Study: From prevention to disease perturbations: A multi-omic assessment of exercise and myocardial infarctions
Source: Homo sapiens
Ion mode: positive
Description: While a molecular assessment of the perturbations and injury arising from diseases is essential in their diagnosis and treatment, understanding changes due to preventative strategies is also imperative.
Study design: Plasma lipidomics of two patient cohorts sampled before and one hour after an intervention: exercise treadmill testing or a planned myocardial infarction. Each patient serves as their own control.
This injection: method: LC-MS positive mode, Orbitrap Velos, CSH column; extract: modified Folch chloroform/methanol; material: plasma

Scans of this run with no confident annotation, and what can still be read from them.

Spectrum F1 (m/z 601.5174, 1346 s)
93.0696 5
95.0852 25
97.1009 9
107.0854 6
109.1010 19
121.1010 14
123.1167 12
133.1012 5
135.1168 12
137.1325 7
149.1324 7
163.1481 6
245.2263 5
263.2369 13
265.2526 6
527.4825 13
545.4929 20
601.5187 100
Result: Ion formula probably C39H69O4+.
Annotated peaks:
- 93.0696 = C7H9+
- 95.0852 = C7H11+
- 97.1009 = C7H13+
- 107.0854 = C8H11+
- 109.1010 = C8H13+
- 121.1010 = C9H13+
- 123.1167 = C9H15+
- 133.1012 = C10H13+
- 135.1168 = C10H15+
- 137.1325 = C10H17+
- 149.1324 = C11H17+
- 163.1481 = C12H19+
- 245.2263 = C18H29+
- 263.2369 = C18H31O+
- 265.2526 = C18H33O+
- 527.4825 = C36H63O2+
- 545.4929 = C36H65O3+
- 601.5187 = C39H69O4+ precursor

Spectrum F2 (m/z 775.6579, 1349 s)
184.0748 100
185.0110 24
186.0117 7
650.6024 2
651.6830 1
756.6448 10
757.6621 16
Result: Likely the lipid SM 39:1;O2 (C44H89N2O6P, [M+H]+). The selected precursor is its M+2 isotope peak.

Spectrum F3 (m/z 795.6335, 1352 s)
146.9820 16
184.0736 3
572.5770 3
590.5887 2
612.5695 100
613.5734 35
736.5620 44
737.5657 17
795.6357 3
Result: Likely formula C44H89N2O6P ([M+Na]+, ion C44H89N2NaO6P+).
Annotated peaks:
- 146.9820 = C2H5NaO4P+
- 736.5620 = C41H80NNaO6P+
- 795.6357 = C44H89N2NaO6P+ precursor

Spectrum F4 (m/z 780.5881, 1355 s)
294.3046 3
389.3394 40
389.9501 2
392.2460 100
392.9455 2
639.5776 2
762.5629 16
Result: Tentatively the lipid PE 40:3 (C45H84NO8P, [M+H-H2O]+).
Annotated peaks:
- 392.2460 = C23H37O3P+•

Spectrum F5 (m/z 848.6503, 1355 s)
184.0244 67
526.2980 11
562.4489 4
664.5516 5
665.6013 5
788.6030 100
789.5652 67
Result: Ion formula probably C50H91NO7P+. A better scan would help confirm this.

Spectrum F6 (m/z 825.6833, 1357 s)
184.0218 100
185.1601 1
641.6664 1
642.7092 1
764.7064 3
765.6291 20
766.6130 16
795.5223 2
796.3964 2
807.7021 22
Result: Ion formula C48H94N2O6P+; adduct and structure open. A better scan would help confirm this. Some main peaks are unassigned, so the spectrum may be mixed.

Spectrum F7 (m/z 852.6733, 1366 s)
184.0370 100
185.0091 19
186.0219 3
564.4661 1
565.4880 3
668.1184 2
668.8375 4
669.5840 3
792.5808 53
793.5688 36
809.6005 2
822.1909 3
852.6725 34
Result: Ion formula probably C50H93NO7P+. The selected precursor is its M+2 isotope peak.

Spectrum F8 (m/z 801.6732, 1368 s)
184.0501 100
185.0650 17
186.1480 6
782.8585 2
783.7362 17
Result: Tentatively the lipid SM 41:2;O2 (C46H91N2O6P, [M+H]+). The selected precursor is its M+2 isotope peak.

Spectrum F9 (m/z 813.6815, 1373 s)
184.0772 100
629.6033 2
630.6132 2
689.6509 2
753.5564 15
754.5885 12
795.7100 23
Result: Ion formula C47H94N2O6P+; adduct and structure open.

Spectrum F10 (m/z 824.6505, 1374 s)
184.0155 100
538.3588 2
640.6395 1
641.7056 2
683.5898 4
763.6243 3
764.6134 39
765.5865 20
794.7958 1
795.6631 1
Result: Likely formula C48H90NO7P ([M+H]+, ion C48H91NO7P+). A better scan would help confirm this.
Annotated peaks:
- 184.0155 = C7H7NO3P+

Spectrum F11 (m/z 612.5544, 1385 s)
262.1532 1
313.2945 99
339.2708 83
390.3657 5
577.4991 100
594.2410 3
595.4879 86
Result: Ion formula probably C37H74NO5+.

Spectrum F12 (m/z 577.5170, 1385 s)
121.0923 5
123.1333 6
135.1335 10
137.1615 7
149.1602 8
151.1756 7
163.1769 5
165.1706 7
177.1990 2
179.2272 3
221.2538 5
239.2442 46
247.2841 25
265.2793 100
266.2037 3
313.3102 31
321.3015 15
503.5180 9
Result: Ion formula C37H69O4+; adduct and structure open. A better scan would help confirm this. Some main peaks are unassigned, so the spectrum may be mixed.

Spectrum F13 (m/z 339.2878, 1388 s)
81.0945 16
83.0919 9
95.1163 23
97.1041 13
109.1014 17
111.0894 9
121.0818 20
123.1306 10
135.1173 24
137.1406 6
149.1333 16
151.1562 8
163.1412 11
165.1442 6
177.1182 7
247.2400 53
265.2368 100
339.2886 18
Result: Ion formula C21H39O3+; adduct and structure open. A better scan would help confirm this. Some main peaks are unassigned, so the spectrum may be mixed.

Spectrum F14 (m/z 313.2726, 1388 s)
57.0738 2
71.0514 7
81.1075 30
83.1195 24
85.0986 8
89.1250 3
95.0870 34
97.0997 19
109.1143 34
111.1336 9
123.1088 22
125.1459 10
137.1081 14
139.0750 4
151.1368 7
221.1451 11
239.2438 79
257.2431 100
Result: Ion formula probably C19H37O3+. A better scan would help confirm this. Some main peaks are unassigned, so the spectrum may be mixed.

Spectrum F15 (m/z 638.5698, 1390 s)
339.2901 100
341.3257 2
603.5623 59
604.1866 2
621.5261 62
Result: Likely formula C39H72O5 ([M+NH4]+, ion C39H76NO5+).
